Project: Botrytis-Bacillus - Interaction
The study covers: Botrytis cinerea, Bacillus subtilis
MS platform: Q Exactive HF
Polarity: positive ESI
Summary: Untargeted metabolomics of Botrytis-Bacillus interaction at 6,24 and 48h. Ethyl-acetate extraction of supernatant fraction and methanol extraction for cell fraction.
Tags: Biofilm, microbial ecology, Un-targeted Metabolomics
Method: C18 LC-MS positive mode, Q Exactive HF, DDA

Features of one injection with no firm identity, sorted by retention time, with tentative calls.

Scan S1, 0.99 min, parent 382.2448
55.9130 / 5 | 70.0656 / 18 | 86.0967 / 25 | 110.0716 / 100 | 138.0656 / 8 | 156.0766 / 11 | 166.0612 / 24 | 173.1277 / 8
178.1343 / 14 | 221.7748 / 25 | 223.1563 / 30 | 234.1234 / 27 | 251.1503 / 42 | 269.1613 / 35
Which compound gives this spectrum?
[M+H]+ of C18H31N5O4; a weak lead is CCC(C)C(N)C(=O)NC(Cc1cnc[nH]1)C(=O)NC(CC(C)C)C(=O)O or something close to it. Likely class: Polypeptides. (p = 0.52).
Peak formulas, by exact mass: 269.1613: C12H21N4O3+; 251.1503: C12H19N4O2+; 234.1234: C12H16N3O2+; 223.1563: C11H19N4O+; 178.1343: C10H16N3+; 166.0612: C7H8N3O2+; 156.0766: C6H10N3O2+; 138.0656: C6H8N3O+; 110.0716: C5H8N3+; 86.0967: C5H12N+; 70.0656: C4H8N+
Candidates for C18H31N5O4 [M+H]+, with the chance of each: CC(C)CC(N)C(=O)NC(Cc1cnc[nH]1)C(=O)NC(CC(C)C)C(=O)O, p=15%; CCC(C)C(NC(=O)C(Cc1cnc[nH]1)NC(=O)C(N)CC(C)C)C(=O)O, p=9%; CCC(C)C(N)C(=O)NC(Cc1cnc[nH]1)C(=O)NC(CC(C)C)C(=O)O, p=5%; CCC(C)C(N)C(=O)NC(Cc1cnc[nH]1)C(=O)NC(C(=O)O)C(C)CC, p=4%; other, p=67%

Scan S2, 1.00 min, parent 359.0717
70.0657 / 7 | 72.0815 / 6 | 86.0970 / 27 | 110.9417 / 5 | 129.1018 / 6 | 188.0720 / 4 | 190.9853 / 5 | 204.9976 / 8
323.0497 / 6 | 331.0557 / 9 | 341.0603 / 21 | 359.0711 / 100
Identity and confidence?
Low-mass fragments fit 86.0970 C5H12N+, 70.0657 C4H8N+.

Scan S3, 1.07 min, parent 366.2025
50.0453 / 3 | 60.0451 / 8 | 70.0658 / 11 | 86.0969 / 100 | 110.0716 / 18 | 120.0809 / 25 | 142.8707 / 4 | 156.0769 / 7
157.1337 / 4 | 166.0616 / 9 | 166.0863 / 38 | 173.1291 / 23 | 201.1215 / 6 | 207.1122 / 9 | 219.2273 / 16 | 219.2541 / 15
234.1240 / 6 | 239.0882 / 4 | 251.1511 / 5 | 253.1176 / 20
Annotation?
[M+H]+ of C18H27N3O5; a weak lead is Leu-Ser-Phe, CC(C)CC(N)C(=O)NC(CO)C(=O)NC(Cc1ccccc1)C(=O)O or something close to it. Likely class: Polypeptides. (p = 0.52).
Peak formulas, by exact mass: 234.1240: C12H16N3O2+; 207.1122: C11H15N2O2+; 173.1291: C8H17N2O2+; 166.0863: C9H12NO2+; 166.0616: C7H8N3O2+; 157.1337: C8H17N2O+; 156.0769: C6H10N3O2+; 120.0809: C8H10N+; 110.0716: C5H8N3+; 86.0969: C5H12N+; 70.0658: C4H8N+; 60.0451: C2H6NO+
Candidates for C18H27N3O5 [M+H]+, with the chance of each: Leu-Ser-Phe, CC(C)CC(N)C(=O)NC(CO)C(=O)NC(Cc1ccccc1)C(=O)O, p=32%; Ile-Ser-Phe, CCC(C)C(N)C(=O)NC(CO)C(=O)NC(Cc1ccccc1)C(=O)O, p=10%; other, p=58%

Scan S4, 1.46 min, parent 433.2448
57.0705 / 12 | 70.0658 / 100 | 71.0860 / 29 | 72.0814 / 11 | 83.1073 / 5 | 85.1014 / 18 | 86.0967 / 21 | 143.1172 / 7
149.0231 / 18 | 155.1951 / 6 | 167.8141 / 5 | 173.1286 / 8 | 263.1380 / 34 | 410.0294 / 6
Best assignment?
[M+H]+ of C22H32N4O5; a weak lead is CC(N)C(=O)NC(C(=O)N1CCCC1C(=O)NC(Cc1ccccc1)C(=O)O)C(C)C or something close to it. Likely class: Polypeptides. (p = 0.52).
Peak formulas, by exact mass: 173.1286: C8H17N2O2+; 149.0231: C8H5O3+; 143.1172: C7H15N2O+; 86.0967: C5H12N+; 85.1014: C6H13+; 72.0814: C4H10N+; 71.0860: C5H11+; 70.0658: C4H8N+; 57.0705: C4H9+
Candidates for C22H32N4O5 [M+H]+, with the chance of each: CC(N)C(=O)NC(C(=O)N1CCCC1C(=O)NC(Cc1ccccc1)C(=O)O)C(C)C, p=25%; CCC(C)C(NC(=O)CN)C(=O)N1CCCC1C(=O)NC(Cc1ccccc1)C(=O)O (in silico), p=4%; other, p=71%

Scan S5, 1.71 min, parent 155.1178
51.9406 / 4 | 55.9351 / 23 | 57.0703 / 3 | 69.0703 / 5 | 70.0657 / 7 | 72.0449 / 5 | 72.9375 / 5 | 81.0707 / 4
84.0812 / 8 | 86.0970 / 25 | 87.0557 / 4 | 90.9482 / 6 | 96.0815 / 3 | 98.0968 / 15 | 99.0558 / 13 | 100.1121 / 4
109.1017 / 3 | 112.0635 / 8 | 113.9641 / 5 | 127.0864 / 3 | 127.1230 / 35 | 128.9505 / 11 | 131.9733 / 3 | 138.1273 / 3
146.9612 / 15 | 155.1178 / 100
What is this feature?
Best ion formula, uncertain: C8H15N2O+. (p = 0.78).
Peak formulas, by exact mass: 155.1178: C8H15N2O+ (precursor); 127.1230: C7H15N2+; 127.0864: C6H11N2O+; 100.1121: C6H14N+; 99.0558: C4H7N2O+; 98.0968: C6H12N+; 96.0815: C6H10N+; 87.0557: C3H7N2O+; 86.0970: C5H12N+; 84.0812: C5H10N+; 81.0707: C6H9+; 72.0449: C3H6NO+; 70.0657: C4H8N+; 69.0703: C5H9+; 57.0703: C4H9+

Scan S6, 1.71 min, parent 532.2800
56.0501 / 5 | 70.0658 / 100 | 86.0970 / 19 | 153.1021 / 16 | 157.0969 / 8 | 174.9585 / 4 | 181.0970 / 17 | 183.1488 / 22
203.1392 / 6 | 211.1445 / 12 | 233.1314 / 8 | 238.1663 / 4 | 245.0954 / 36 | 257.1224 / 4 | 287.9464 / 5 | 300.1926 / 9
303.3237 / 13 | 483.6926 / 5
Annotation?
Low-mass fragments fit 157.0969 C7H13N2O2+, 153.1021 C8H13N2O+, 86.0970 C5H12N+, 70.0658 C4H8N+.

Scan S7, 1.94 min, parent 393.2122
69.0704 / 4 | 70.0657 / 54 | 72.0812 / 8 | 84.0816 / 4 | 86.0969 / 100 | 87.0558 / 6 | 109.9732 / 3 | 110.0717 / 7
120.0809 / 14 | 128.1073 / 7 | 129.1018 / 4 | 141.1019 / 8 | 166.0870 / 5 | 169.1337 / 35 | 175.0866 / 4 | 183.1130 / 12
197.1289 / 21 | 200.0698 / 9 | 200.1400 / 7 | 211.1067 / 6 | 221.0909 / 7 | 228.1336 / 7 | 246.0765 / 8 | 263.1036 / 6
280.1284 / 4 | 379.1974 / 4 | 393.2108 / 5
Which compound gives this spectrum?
Low-mass fragments fit 169.1337 C9H17N2O+, 128.1073 C7H14NO+, 120.0809 C8H10N+, 110.0717 C5H8N3+, 87.0558 C3H7N2O+, 86.0969 C5H12N+, 72.0812 C4H10N+, 70.0657 C4H8N+.

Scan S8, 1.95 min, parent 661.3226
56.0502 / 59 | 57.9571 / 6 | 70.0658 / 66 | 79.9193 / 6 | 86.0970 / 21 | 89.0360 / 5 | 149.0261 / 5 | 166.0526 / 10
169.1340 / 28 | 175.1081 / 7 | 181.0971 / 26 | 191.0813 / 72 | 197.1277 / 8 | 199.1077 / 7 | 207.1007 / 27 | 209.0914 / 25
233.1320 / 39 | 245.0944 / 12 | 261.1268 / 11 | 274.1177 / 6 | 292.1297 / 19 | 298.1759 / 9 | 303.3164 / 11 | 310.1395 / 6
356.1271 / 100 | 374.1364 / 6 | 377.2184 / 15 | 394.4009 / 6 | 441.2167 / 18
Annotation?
Low-mass fragments fit 169.1340 C9H17N2O+, 86.0970 C5H12N+, 70.0658 C4H8N+.

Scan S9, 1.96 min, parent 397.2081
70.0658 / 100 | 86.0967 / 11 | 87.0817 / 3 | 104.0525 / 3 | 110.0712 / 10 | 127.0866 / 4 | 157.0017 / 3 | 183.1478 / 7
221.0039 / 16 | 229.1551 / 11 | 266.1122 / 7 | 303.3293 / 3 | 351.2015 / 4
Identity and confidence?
Likely formula C18H28N4O6 ([M+H]+, ion C18H29N4O6+). Likely class: Polypeptides. (p = 0.87).
Peak formulas, by exact mass: 229.1551: C11H21N2O3+; 110.0712: C5H8N3+; 86.0967: C5H12N+; 70.0658: C4H8N+
Candidates for C18H28N4O6 [M+H]+, with the chance of each: CCC(C)C(NC(=O)C1CCCN1C(=O)CNC(=O)C1CCC(=O)N1)C(=O)O (in silico), p=11%; CC(C)CC(NC(=O)C1CCCN1C(=O)CNC(=O)C1CCC(=O)N1)C(=O)O (in silico), p=3%; other, p=86%

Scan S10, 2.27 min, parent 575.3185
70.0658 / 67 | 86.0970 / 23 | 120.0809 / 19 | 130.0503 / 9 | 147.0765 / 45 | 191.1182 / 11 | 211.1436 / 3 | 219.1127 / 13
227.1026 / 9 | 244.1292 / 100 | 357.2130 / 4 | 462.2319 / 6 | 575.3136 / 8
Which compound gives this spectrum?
Likely formula C26H44N6O7 ([M+Na]+, ion C26H44N6NaO7+). This ion alone may not settle the call. (p = 0.76).
Peak formulas, by exact mass: 575.3136: C26H44N6NaO7+ (precursor); 462.2319: C20H33N5NaO6+; 244.1292: C10H18N3O4+; 219.1127: C12H15N2O2+; 191.1182: C11H15N2O+; 147.0765: C5H11N2O3+; 130.0503: C5H8NO3+; 120.0809: C8H10N+; 86.0970: C5H12N+; 70.0658: C4H8N+

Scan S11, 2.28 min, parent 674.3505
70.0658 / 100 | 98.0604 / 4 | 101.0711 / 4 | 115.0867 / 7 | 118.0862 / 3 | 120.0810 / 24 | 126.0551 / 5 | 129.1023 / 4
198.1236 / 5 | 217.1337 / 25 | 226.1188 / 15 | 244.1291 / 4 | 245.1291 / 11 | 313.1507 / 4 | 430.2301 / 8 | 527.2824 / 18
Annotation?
[M+H]+ of C32H47N7O9; a weak lead is CC(C)C(NC(=O)C(CO)NC(=O)C(CCC(N)=O)NC(=O)C1CCCN1C(=O)C1CCCN1C(=O)C(N)Cc1ccccc1)C(=O)O or something close to it. Likely class: Polypeptides. (p = 0.69).
Peak formulas, by exact mass: 527.2824: C23H39N6O8+; 430.2301: C18H32N5O7+; 245.1291: C14H17N2O2+; 244.1291: C10H18N3O4+; 226.1188: C10H16N3O3+; 217.1337: C13H17N2O+; 198.1236: C9H16N3O2+; 126.0551: C6H8NO2+; 120.0810: C8H10N+; 115.0867: C5H11N2O+; 101.0711: C4H9N2O+; 70.0658: C4H8N+
Candidates for C32H47N7O9 [M+H]+, with the chance of each: CC(C)C(NC(=O)C(CO)NC(=O)C(CCC(N)=O)NC(=O)C1CCCN1C(=O)C1CCCN1C(=O)C(N)Cc1ccccc1)C(=O)O, p=69%; other, p=31%

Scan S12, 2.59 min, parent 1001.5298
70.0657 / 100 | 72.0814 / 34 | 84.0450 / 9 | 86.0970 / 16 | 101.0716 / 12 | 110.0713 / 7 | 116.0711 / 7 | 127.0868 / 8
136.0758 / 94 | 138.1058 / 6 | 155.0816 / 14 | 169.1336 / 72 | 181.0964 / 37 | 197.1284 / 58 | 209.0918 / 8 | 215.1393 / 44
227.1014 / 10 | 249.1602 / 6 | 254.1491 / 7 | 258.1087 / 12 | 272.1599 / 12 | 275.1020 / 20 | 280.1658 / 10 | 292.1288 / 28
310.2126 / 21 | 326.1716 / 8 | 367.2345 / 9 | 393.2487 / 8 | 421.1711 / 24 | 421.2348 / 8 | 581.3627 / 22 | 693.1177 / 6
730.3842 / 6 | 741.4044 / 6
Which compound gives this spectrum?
Likely CC(C)CC(NC(=O)C(NC(=O)C1CCCN1C(=O)C(CCC(=O)O)NC(=O)C(CCC(N)=O)NC(=O)C(N)Cc1ccc(O)cc1)C(C)C)C(=O)NCC(=O)N1CCCC1C(=O)NC(C(=O)O)C(C)C or a close isomer (C47H72N10O14, [M+H]+). Likely class: Carboxylic acids and derivatives. (p = 0.73).
Peak formulas, by exact mass: 326.1716: C15H24N3O5+; 310.2126: C16H28N3O3+; 292.1288: C14H18N3O4+; 280.1658: C14H22N3O3+; 275.1020: C12H13N5O3+•; 272.1599: C10H20N6O3+•; 258.1087: C10H16N3O5+; 249.1602: C14H21N2O2+; 215.1393: C10H19N2O3+; 209.0918: C10H13N2O3+; 197.1284: C10H17N2O2+; 181.0964: C7H11N5O+•; 169.1336: C9H17N2O+; 155.0816: C7H11N2O2+; 136.0758: C8H10NO+; 127.0868: C6H11N2O+; 116.0711: C5H10NO2+; 110.0713: C5H8N3+; 101.0716: C4H9N2O+; 86.0970: C5H12N+; 84.0450: C4H6NO+; 72.0814: C4H10N+; 70.0657: C4H8N+
Candidates for C47H72N10O14 [M+H]+, with the chance of each: CC(C)CC(NC(=O)C(NC(=O)C1CCCN1C(=O)C(CCC(=O)O)NC(=O)C(CCC(N)=O)NC(=O)C(N)Cc1ccc(O)cc1)C(C)C)C(=O)NCC(=O)N1CCCC1C(=O)NC(C(=O)O)C(C)C, p=73%; other, p=27%

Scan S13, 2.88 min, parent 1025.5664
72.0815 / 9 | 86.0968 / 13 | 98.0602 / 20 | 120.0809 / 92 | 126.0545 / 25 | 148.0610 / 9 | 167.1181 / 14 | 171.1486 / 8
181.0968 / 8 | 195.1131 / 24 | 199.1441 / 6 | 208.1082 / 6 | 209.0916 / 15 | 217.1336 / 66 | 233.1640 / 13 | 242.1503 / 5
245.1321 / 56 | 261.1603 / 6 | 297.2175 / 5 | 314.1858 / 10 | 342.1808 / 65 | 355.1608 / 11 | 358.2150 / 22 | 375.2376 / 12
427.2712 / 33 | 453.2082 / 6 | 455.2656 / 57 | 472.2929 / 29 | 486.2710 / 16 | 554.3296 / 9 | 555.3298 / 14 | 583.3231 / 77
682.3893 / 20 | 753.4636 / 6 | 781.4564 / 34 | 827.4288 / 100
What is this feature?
Best ion formula, uncertain: C50H77N10O13+. (p = 0.53).
Peak formulas, by exact mass: 297.2175: C16H29N2O3+; 261.1603: C15H21N2O2+; 242.1503: C11H20N3O3+; 233.1640: C12H19N5+•; 217.1336: C13H17N2O+; 209.0916: C10H13N2O3+; 208.1082: C10H14N3O2+; 199.1441: C10H19N2O2+; 195.1131: C10H15N2O2+; 181.0968: C9H13N2O2+; 171.1486: C9H19N2O+; 167.1181: C9H15N2O+; 148.0610: C5H10NO4+; 126.0545: C6H8NO2+; 120.0809: C8H10N+; 98.0602: C5H8NO+; 86.0968: C5H12N+; 72.0815: C4H10N+

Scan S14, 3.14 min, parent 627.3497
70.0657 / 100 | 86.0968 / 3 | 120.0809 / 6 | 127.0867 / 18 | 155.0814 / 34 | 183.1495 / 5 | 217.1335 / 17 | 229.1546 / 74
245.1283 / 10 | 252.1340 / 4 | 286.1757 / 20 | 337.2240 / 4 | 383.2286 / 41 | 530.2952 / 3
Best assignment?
[M+H]+ of C32H46N6O7; a weak lead is Isoleucine, L-prolyl-phenylalanyl-prolylglycyl-prolyl-, CCC(C)C(NC(=O)C1CCCN1C(=O)CNC(=O)C1CCCN1C(=O)C(Cc1ccccc1)NC(=O)C1CCCN1)C(=O)O or something close to it. Likely class: Polypeptides. (p = 0.53).
Peak formulas, by exact mass: 383.2286: C18H31N4O5+; 337.2240: C17H29N4O3+; 245.1283: C14H17N2O2+; 229.1546: C11H21N2O3+; 217.1335: C13H17N2O+; 183.1495: C10H19N2O+; 155.0814: C7H11N2O2+; 127.0867: C6H11N2O+; 120.0809: C8H10N+; 70.0657: C4H8N+
Candidates for C32H46N6O7 [M+H]+, with the chance of each: Isoleucine, L-prolyl-phenylalanyl-prolylglycyl-prolyl-, CCC(C)C(NC(=O)C1CCCN1C(=O)CNC(=O)C1CCCN1C(=O)C(Cc1ccccc1)NC(=O)C1CCCN1)C(=O)O, p=44%; other, p=56%

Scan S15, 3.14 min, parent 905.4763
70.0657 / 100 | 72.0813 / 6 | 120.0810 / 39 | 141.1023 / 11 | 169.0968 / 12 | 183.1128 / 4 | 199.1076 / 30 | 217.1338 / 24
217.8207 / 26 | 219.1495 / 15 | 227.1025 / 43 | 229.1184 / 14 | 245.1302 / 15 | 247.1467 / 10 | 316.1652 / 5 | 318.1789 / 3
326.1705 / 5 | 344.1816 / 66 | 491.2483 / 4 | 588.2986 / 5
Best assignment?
Likely CC(NC(=O)C(NC(=O)C(N)Cc1ccccc1)C(C)C)C(=O)N1CCCC1C(=O)NC(Cc1ccccc1)C(=O)N1CCCC1C(=O)NC(CCC(=O)O)C(=O)NC(C(=O)O)C(C)C or a close isomer (C46H64N8O11, [M+H]+). Likely class: Carboxylic acids and derivatives. (p = 0.74).
Peak formulas, by exact mass: 588.2986: C24H42N7O10+; 344.1816: C15H26N3O6+; 316.1652: C17H22N3O3+; 229.1184: C10H17N2O4+; 227.1025: C10H15N2O4+; 219.1495: C13H19N2O+; 217.1338: C13H17N2O+; 199.1076: C9H15N2O3+; 169.0968: C8H13N2O2+; 141.1023: C7H13N2O+; 120.0810: C8H10N+; 72.0813: C4H10N+; 70.0657: C4H8N+
Candidates for C46H64N8O11 [M+H]+, with the chance of each: CC(NC(=O)C(NC(=O)C(N)Cc1ccccc1)C(C)C)C(=O)N1CCCC1C(=O)NC(Cc1ccccc1)C(=O)N1CCCC1C(=O)NC(CCC(=O)O)C(=O)NC(C(=O)O)C(C)C, p=74%; other, p=26%

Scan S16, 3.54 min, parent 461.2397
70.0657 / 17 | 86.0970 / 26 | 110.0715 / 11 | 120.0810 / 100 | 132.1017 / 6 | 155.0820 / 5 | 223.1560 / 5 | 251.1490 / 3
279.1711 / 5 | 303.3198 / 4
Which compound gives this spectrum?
Likely formula C23H32N4O6 ([M+H]+, ion C23H33N4O6+). (p = 0.88).
Peak formulas, by exact mass: 279.1711: C15H23N2O3+; 223.1560: C11H19N4O+; 155.0820: C7H11N2O2+; 132.1017: C6H14NO2+; 120.0810: C8H10N+; 110.0715: C5H8N3+; 86.0970: C5H12N+; 70.0657: C4H8N+
Candidates for C23H32N4O6 [M+H]+, with the chance of each: CC(C)CC(NC(=O)C(Cc1ccccc1)NC(=O)C(C)NC(=O)C1CCC(=O)N1)C(=O)O (in silico), p=10%; CCC(C)C(NC(=O)C(Cc1ccccc1)NC(=O)C(C)NC(=O)C1CCC(=O)N1)C(=O)O (in silico), p=5%; other, p=85%
